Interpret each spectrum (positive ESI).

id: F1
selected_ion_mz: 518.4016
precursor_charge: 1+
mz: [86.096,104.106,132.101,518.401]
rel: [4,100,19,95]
ann: [null,"C5H14NO+","C6H14NO2+","C28H56NO7+ (precursor)"]
[M+H]+ of C28H55NO7; a weak lead is LDGCC 18:0, CCCCCCCCCCCCCCCCCC(=O)OCC(O)COC(OCC[N+](C)(C)C)C(=O)[O-] or something close to it. tR 10.1 min.
Chance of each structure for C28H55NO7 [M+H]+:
LDGCC 18:0, CCCCCCCCCCCCCCCCCC(=O)OCC(O)COC(OCC[N+](C)(C)C)C(=O)[O-], p=61%
other, p=39%

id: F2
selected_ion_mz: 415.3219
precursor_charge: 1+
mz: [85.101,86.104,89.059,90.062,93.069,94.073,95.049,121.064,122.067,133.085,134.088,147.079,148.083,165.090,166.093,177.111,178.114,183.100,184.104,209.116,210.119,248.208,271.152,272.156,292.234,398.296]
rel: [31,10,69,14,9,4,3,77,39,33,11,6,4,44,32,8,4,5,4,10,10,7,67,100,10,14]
C23H44NO5+; most likely C23H40O5 as [M+NH4]+. No structure assigned. The selected precursor is its M+1 isotope peak. tR 10.6 min.

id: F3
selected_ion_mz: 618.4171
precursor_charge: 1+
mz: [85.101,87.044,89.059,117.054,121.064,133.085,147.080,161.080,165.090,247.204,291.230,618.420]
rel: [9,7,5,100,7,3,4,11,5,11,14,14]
ann: ["C6H13+","C4H7O2+","C4H9O2+","C5H9O3+","C8H9O+",null,null,"C7H13O4+","C10H13O2+","C17H27O+","C19H31O2+","C32H60NO10+ (precursor)"]
[M+NH4]+ of C32H56O10; a weak lead is CCCCCCCCCc1ccc(OCCOCCOCCOCCOCCOCCOCCOCC(=O)OC)cc1 or something close to it. Likely class: Phenol ethers. tR 10.8 min.
Chance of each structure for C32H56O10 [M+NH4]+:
CCCCCCCCCc1ccc(OCCOCCOCCOCCOCCOCCOCCOCC(=O)OC)cc1, p=35%
CCCCCCCCCc1ccc(OCCOCCOCCOCCOCCOCCOCCOCCC(=O)O)cc1, p=7%
other, p=58%

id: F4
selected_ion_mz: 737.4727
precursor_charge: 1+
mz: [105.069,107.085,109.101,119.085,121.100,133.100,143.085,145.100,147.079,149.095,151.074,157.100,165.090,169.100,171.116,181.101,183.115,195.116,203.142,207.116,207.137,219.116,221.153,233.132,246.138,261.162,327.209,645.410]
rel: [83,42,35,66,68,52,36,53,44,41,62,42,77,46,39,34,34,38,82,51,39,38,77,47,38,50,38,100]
Low-mass fragments fit 171.116 C13H15+, 169.100 C13H13+, 165.090 C10H13O2+, 157.100 C12H13+, 151.074 C9H11O2+, 149.095 C10H13O+, 145.100 C11H13+, 143.085 C11H11+, 133.100 C10H13+, 121.100 C9H13+, 119.085 C9H11+, 109.101 C8H13+, 107.085 C8H11+, 105.069 C8H9+. tR 10.2 min.

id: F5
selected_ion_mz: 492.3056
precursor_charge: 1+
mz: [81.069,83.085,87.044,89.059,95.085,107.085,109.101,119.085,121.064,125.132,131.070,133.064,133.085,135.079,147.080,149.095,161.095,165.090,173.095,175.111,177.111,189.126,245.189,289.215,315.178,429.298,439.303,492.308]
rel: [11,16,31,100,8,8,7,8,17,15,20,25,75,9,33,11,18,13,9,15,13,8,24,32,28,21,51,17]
Ranked ion formulas (unconfirmed): C24H47NO7P+, score 0.42. Low-mass fragments fit 165.090 C10H13O2+, 149.095 C10H13O+, 135.079 C9H11O+, 133.085 C6H13O3+, 131.070 C6H11O3+, 125.132 C9H17+, 121.064 C8H9O+, 119.085 C9H11+, 109.101 C8H13+, 107.085 C8H11+, 95.085 C7H11+, 89.059 C4H9O2+, 87.044 C4H7O2+, 83.085 C6H11+, 81.069 C6H9+. tR 10.4 min.

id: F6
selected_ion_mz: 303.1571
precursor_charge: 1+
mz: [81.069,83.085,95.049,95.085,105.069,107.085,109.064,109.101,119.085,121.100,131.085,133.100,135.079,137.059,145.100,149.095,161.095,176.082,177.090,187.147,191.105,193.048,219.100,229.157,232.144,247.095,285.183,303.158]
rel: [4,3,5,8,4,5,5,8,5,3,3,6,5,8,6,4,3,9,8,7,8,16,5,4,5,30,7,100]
ann: ["C6H9+","C6H11+","C6H7O+","C7H11+","C8H9+","C8H11+","C7H9O+","C8H13+","C9H11+","C9H13+","C10H11+","C10H13+","C9H11O+","C8H9O2+","C11H13+","C10H13O+","C11H13O+","C11H12O2+•","C11H13O2+","C14H19+","C12H15O2+","C10H9O4+","C13H15O3+ loss of C5H8O","C16H21O+ loss of C2H2O3","C15H20O2+•","C14H15O4+ loss of C4H8",null,"C18H23O4+ (precursor)"]
Tentative composition C18H23O4+. tR 10.1 min.

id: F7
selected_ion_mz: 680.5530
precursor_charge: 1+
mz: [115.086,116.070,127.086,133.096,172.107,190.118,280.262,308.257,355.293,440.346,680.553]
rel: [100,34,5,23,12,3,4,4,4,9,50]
ann: ["C5H11N2O+","C5H10NO2+","C6H11N2O+","C5H13N2O2+","C7H14N3O2+",null,null,null,"C20H39N2O3+","C24H46N3O4+","C39H74N3O6+ (precursor)"]
Tentative composition C39H74N3O6+. tR 10.7 min.

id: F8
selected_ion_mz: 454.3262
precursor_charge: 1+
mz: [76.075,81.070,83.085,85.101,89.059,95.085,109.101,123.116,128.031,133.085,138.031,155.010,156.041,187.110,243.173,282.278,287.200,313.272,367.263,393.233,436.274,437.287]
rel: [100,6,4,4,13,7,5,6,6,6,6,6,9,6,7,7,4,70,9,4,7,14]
ann: ["C3H10NO+","C6H9+","C6H11+","C6H13+",null,"C7H11+","C8H13+","C9H15+",null,null,"C3H9NO3P+","C3H8O5P+","C3H11NO4P+","C13H15O+","C17H23O+","C18H36NO+",null,"C19H37O3+",null,null,null,null]
Tentatively the lipid LPC O-14:0 (C22H48NO6P, [M+H]+). This spectrum alone may not be enough to confirm it. tR 10.1 min.

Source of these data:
Source given for the study: environmental samples
Instrument: Q Exactive
Preparation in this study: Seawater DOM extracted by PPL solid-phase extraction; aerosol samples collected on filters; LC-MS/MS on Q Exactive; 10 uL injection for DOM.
Material: seawater dissolved organic matter
Extract: PPL solid-phase extraction
Setting: BEAST 2018 mesocosm experiment
Bloom: 3
Title: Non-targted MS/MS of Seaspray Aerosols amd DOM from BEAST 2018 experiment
